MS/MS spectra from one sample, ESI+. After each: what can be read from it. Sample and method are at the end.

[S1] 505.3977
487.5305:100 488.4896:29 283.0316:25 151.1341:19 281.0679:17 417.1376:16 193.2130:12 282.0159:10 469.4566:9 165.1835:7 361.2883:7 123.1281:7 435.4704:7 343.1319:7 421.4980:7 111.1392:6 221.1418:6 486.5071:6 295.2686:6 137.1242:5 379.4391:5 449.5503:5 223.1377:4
Likely siloxane background ion. A better scan would help confirm this. tR 64.4 min.

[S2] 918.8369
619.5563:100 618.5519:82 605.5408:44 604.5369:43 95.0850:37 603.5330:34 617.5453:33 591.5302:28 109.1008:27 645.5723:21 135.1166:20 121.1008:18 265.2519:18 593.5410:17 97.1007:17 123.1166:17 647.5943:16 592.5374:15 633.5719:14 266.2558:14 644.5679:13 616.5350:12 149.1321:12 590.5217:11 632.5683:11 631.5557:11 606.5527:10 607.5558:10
Tentative composition C58H110NO6+. What was isolated is the M+2 isotope of that ion. tR 72.6 min.

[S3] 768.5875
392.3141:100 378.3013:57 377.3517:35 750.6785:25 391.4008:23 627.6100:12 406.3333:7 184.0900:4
Likely the lipid PC 36:2 (C44H84NO8P, [M+H-H2O]+). tR 61.6 min.
Peak formulas, by exact mass: 392.3141 = C24H42NO3+

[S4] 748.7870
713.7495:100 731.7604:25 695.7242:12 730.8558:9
Tentative composition C50H102NO2+. tR 71.4 min.
Peak formulas, by exact mass: 713.7495 = C50H97O+ loss of H2O + NH3 | 731.7604 = C50H99O2+ loss of NH3

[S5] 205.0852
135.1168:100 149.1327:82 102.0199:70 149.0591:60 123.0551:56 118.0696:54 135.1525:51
Tentative composition C12H13O3+. A better scan would help confirm this. tR 65.5 min.

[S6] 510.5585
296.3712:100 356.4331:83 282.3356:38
Ion formula C34H72NO+; adduct and structure open. A better scan would help confirm this. tR 66.7 min.

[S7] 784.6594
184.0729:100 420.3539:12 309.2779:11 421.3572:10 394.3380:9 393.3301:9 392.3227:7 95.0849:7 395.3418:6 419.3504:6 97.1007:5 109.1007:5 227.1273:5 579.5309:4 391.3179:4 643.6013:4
By mass alone: 109.1007 C8H13+, 97.1007 C7H13+, 95.0849 C7H11+. No confident formula. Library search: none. tR 62.2 min.

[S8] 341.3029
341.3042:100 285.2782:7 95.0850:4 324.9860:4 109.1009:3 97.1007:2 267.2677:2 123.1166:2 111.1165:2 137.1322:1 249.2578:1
Likely the lipid MG 18:0 (C21H42O4, [M+H-H2O]+). tR 64.5 min.
Peak formulas, by exact mass: 95.0850 = C7H11+ | 97.1007 = C7H13+ | 109.1009 = C8H13+ | 111.1165 = C8H15+ | 123.1166 = C9H15+ | 137.1322 = C10H17+ | 249.2578 = C18H33+ loss of C3H8O3 | 267.2677 = C18H35O+ loss of C3H6O2 | 285.2782 = C18H37O2+ loss of C3H4O | 341.3042 = precursor

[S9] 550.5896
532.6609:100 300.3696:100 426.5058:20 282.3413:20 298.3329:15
Tentative composition C37H76NO+. A better scan would help confirm this. tR 69.3 min.

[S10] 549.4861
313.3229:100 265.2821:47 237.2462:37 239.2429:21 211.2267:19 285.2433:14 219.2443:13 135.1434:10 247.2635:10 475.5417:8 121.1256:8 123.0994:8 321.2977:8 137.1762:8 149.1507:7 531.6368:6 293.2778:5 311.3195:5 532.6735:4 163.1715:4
Ion formula C35H65O4+; adduct and structure open. A better scan would help confirm this. tR 71.5 min.

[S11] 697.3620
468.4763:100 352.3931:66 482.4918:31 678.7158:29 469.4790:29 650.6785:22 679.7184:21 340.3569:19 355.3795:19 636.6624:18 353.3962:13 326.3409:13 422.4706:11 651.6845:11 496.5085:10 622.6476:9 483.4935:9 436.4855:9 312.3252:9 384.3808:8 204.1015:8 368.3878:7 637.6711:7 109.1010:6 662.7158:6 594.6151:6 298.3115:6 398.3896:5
By mass alone: 109.1010 C8H13+. No confident formula. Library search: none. tR 67.9 min.

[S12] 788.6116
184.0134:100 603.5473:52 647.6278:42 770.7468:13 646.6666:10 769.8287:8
Tentative composition C44H87NO8P+. A better scan would help confirm this. tR 64.5 min.

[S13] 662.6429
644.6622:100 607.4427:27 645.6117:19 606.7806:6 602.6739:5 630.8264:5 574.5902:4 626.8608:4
Likely inorganic or metal-containing ion. tR 65.7 min.

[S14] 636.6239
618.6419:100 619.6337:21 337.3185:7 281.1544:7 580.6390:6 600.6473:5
Likely inorganic or metal-containing ion. tR 65.7 min.

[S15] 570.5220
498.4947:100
Tentative composition C38H68NO2+. A better scan would help confirm this. Much of the strong signal is not assigned to this ion. tR 68.1 min.

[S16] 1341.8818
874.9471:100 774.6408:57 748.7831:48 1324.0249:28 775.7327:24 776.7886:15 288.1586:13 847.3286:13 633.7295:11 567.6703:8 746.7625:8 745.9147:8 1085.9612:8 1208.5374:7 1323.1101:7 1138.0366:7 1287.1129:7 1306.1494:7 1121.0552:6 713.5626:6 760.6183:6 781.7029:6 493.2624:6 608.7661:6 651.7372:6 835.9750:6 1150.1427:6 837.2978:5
Tentative composition C67H122KN12O13+. Much of the strong signal is not assigned to this ion. tR 61.4 min.

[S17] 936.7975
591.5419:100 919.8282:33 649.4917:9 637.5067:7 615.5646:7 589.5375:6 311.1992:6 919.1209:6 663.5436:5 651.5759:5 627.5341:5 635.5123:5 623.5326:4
Ion formula C60H106NO6+; adduct and structure open. tR 71.5 min.

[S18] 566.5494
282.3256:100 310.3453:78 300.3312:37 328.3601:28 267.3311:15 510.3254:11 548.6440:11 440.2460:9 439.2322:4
Ion formula C36H72NO3+; adduct and structure open. A better scan would help confirm this. tR 62.5 min.

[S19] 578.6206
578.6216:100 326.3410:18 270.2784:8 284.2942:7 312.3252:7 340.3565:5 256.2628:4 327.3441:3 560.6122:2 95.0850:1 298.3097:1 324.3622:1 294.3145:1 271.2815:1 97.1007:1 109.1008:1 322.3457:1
C39H80NO+; most likely C39H79NO as [M+H]+. No structure assigned. tR 68.6 min.
Peak formulas, by exact mass: 95.0850 = C7H11+ | 97.1007 = C7H13+ | 109.1008 = C8H13+ | 256.2628 = C16H34NO+ | 270.2784 = C17H36NO+ | 284.2942 = C18H38NO+ | 294.3145 = C20H40N+ | 298.3097 = C19H40NO+ | 312.3252 = C20H42NO+ | 322.3457 = C22H44N+ | 324.3622 = C22H46N+ | 326.3410 = C21H44NO+ | 340.3565 = C22H46NO+ | 560.6122 = C39H78N+ loss of H2O | 578.6216 = precursor
Chance of each structure for C39H79NO [M+H]+: nonatriacontanamide, CCCCCCCCCCCCCCCCCCCCCCCCCCCCCCCCCCCCCCC(N)=O: 0.09 | N-octadecylhenicosanamide, CCCCCCCCCCCCCCCCCCCCC(=O)NCCCCCCCCCCCCCCCCCC: 0.06 | CCCCCCCCCCCCCCCCCCCCCC(=O)NCCCCCCCCCCCCCCCCC (in silico): 0.04 | CCCCCCCCCCCCCCCCCCCNC(=O)CCCCCCCCCCCCCCCCCCC (in silico): 0.04 | other: 0.77

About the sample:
Species: Homo sapiens
MS platform: LTQ Orbitrap Velos
This injection: treatment: icMERS-CoV infection; extract: MPLEx chloroform phase (lipids); material: primary human microvascular endothelial cells; method: lipidomics, positive mode, HSS T3 column, LTQ Orbitrap Velos; time: 24 h
Project: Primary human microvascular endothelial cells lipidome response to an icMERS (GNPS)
